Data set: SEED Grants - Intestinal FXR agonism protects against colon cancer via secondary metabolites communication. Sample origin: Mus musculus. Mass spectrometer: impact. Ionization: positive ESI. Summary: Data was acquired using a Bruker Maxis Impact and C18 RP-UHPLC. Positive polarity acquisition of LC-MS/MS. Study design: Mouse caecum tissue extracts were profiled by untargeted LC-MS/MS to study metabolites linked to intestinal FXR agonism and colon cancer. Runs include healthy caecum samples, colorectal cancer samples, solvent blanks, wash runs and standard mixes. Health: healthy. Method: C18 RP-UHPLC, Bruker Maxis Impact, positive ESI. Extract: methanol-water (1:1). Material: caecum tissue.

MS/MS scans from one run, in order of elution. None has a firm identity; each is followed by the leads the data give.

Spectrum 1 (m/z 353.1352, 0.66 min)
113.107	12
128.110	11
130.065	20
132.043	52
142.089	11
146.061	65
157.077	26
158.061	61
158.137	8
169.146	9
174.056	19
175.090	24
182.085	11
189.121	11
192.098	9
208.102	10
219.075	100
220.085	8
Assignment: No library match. Formula: undetermined. By mass alone: 130.065 C9H8N+, 113.107 C6H13N2+. Commonly read as 130.065 (indole methylene), though other structures fit.

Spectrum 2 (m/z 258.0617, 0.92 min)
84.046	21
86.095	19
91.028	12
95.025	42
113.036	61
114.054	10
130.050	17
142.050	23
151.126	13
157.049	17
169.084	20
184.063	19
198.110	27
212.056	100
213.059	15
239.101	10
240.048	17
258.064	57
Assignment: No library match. Formula: undetermined. Losses from the precursor: CH2O2 to 212.056. By mass alone: 142.050 C6H8NO3+, 130.050 C5H8NO3+, 114.054 C5H8NO2+, 91.028 C5H3N2+.

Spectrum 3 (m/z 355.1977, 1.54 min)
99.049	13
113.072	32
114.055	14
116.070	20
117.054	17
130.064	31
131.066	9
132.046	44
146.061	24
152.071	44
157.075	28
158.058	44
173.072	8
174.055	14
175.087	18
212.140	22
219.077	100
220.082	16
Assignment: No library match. Formula: undetermined. By mass alone: 152.071 C8H10NO2+, 117.054 C5H9O3+, 114.055 C5H8NO2+.

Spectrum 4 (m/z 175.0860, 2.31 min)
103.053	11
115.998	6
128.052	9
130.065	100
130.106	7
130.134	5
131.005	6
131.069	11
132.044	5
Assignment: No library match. Tentative formulas, best first: C10H11N2O+ 0.39. Losses from the precursor: CH3NO to 130.065. By mass alone: 130.065 C9H8N+. Commonly read as 130.065 (indole methylene), though other structures fit.

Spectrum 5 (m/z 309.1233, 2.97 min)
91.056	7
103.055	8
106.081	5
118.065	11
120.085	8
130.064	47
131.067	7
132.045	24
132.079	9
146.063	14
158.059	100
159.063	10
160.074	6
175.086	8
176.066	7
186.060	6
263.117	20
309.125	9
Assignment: Ion formula probably C18H17N2O3+. This scan alone may not settle the call.

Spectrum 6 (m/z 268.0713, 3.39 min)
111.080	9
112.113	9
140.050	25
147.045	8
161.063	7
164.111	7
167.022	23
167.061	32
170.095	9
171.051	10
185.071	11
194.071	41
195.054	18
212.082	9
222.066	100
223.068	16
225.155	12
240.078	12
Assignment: Likely formula C14H9N3O3 ([M+H]+, ion C14H10N3O3+). Estimated probability 0.80.
Annotated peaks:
240.078 C13H10N3O2+ (CO lost)
222.066 C13H8N3O+ (CH2O2 lost)
212.082 C12H10N3O+ (C2O2 lost)
194.071 C12H8N3+ (C2H2O3 lost)
185.071 C11H9N2O+ (C3HNO2 lost)
167.061 C11H7N2+
140.050 C10H6N+

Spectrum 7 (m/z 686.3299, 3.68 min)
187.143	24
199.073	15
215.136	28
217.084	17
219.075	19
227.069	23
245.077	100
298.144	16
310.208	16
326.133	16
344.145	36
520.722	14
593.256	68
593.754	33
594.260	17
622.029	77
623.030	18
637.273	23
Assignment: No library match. Formula: undetermined.

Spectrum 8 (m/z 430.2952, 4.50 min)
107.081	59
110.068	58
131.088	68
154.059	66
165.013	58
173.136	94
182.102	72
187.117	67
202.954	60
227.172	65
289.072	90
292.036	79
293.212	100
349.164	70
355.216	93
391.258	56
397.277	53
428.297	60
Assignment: Ion formula probably C26H40NO4+.

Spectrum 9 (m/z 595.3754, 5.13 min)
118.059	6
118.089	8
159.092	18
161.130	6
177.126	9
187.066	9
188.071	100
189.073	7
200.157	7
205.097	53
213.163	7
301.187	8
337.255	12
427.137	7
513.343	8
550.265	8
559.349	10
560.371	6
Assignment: Ion formula probably C35H51N2O6+. Estimated probability 0.80.
Annotated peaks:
205.097 C11H13N2O2+
188.071 C11H10NO2+
159.092 C10H11N2+

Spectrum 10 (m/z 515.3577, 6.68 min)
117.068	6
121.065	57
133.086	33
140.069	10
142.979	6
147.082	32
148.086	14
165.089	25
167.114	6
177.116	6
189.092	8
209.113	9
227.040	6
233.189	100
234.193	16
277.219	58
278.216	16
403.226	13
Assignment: Composition C28H51O8+; not identified further. Another ion of the same compound would help confirm this.

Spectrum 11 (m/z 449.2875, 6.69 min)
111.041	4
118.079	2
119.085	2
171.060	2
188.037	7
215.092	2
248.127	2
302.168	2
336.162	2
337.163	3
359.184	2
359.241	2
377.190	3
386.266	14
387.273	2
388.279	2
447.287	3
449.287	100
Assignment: Tentatively CC(C)(C)CC(C)(C)c1ccc(OCCOCCOCCOCCOCCO)cc1 (C24H42O6, [M+Na]+). Another ion of the same compound would help confirm this. Estimated probability 0.65.
Annotated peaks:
449.287 C24H42NaO6+ precursor
359.241 C17H36NaO6+ (C7H6 lost)
337.163 C16H26NaO6+
215.092 C10H15O5+
119.085 C9H11+
111.041 C4H8NaO2+

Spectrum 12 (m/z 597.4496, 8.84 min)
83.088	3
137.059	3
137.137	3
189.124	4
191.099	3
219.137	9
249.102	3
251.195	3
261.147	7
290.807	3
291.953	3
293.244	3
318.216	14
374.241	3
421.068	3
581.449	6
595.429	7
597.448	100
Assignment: Ion formula probably C36H62NaO5+. Another ion of the same compound would help confirm this.

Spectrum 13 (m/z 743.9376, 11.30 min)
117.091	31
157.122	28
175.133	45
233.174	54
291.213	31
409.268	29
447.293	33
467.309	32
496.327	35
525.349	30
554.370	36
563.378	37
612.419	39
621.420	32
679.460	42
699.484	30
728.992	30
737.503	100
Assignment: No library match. Formula: undetermined. By mass alone: 117.091 C6H13O2+.
